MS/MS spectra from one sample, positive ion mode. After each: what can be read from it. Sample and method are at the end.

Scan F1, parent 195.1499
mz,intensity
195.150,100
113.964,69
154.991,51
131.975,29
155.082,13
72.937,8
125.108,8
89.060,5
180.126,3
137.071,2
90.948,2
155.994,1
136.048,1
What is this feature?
Best ion formula, uncertain: C11H19N2O+. Some main peaks are unassigned, so the spectrum may be mixed. Elutes at 5.8 min.

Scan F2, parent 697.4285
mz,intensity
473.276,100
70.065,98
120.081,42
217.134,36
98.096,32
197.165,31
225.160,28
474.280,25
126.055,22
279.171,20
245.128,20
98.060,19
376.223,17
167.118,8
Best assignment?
By mass alone: 126.055 C6H8NO2+, 120.081 C8H10N+, 98.096 C6H12N+, 98.060 C5H8NO+, 70.065 C4H8N+. Often a marker: 120.081 (phenylalanine immonium), 70.065 (proline immonium); isomers are possible. Elutes at 6.0 min.

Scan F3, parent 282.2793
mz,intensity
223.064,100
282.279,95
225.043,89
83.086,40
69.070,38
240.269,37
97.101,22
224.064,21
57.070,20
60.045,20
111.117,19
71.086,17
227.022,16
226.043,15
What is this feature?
The ion is C18H36NO+. Elutes at 6.2 min.

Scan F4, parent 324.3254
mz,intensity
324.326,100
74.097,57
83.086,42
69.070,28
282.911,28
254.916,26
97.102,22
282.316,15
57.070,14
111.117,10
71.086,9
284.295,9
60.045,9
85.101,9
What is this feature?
Best ion formula, uncertain: C21H42NO+. A better scan would help confirm this. Elutes at 6.3 min.
Peak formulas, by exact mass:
324.326 = C21H42NO+ (precursor)
284.295 = C18H38NO+ (C3H4 lost)
282.316 = C19H40N+ (C2H2O lost)
111.117 = C8H15+
97.102 = C7H13+
85.101 = C6H13+
83.086 = C6H11+
74.097 = C4H12N+
71.086 = C5H11+
69.070 = C5H9+
60.045 = C2H6NO+
57.070 = C4H9+

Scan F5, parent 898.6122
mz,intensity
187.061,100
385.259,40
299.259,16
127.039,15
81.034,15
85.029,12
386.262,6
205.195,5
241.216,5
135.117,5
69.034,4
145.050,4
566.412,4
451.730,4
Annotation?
By mass alone: 127.039 C6H7O3+, 85.029 C4H5O2+, 81.034 C5H5O+. Elutes at 6.3 min.

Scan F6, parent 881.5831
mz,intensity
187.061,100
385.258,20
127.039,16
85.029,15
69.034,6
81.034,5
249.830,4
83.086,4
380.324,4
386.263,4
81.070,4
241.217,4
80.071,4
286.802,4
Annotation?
By mass alone: 127.039 C6H7O3+, 85.029 C4H5O2+, 69.034 C4H5O+. Elutes at 6.4 min.

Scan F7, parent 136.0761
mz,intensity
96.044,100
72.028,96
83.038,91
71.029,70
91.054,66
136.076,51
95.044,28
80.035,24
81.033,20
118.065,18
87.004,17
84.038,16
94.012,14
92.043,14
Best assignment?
The ion is C8H10NO+. Elutes at 7.9 min.

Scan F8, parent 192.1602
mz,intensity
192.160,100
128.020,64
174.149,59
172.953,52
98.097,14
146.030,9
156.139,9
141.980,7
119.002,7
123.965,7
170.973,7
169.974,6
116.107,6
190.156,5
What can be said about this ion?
Ion C9H22NO3+, likely [M+H]+ of C9H21NO3; structure open. Elutes at 8.0 min.

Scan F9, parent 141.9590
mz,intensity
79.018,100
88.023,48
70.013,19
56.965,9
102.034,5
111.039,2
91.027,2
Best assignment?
Unknown. Elutes at 8.5 min.

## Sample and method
Organism: Staphylococcus aureus
Mass spectrometer: Q Exactive
Preparation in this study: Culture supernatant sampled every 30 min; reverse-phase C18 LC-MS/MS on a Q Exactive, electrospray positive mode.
This injection: medium: RPMI + 10% LB; strain: USA300; method: C18 reverse phase, positive ESI, Q Exactive; material: culture supernatant; time: 190 min
Title: U01 Staphylococcus Aureus USA300 Orbitrap Tandem MS
